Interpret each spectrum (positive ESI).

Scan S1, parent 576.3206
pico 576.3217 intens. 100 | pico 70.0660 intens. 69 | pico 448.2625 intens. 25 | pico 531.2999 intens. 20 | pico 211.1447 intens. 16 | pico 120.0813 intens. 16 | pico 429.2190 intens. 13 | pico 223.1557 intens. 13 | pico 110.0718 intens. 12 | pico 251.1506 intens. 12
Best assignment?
Mass differences fit CH3NO to 531.2999. Small ions: 120.0813 C8H10N+, 110.0718 C5H8N3+. Elutes at 6.2 min.

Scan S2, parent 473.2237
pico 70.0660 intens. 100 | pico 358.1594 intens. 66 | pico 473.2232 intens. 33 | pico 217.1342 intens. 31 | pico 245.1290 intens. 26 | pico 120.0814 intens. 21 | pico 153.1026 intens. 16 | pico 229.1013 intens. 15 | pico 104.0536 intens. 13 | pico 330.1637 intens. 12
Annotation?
C24H33N4O4S+; most likely C24H32N4O4S as [M+H]+. No structure assigned. (p = 0.82). Elutes at 6.3 min.
Structure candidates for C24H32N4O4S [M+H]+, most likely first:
  12% CSCCC1NC(=O)C2CCCN2C(=O)C(Cc2ccccc2)NC(=O)C2CCCN2C1=O (in silico)
  88% other
Assigned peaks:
  70.0660 = C4H8N+
  104.0536 = C4H10NS+
  120.0814 = C8H10N+
  153.1026 = C8H13N2O+
  217.1342 = C13H17N2O+
  245.1290 = C14H17N2O2+
  358.1594 = C19H24N3O2S+
  473.2232 = C24H33N4O4S+ precursor

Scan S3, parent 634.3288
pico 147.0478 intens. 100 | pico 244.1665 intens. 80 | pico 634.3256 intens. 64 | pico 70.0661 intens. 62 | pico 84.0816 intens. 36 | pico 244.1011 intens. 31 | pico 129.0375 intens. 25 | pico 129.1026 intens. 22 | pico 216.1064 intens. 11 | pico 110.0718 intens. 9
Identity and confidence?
Small ions: 129.1026 C6H13N2O+, 110.0718 C5H8N3+, 84.0816 C5H10N+. Elutes at 6.2 min.

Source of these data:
Source: Yokenella regensburgei
Mass spectrometer: Q Exactive
Preparation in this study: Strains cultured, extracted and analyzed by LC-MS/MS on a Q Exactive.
Strain: BAC068
Project: Tiny Earth JGI strains Batch 1
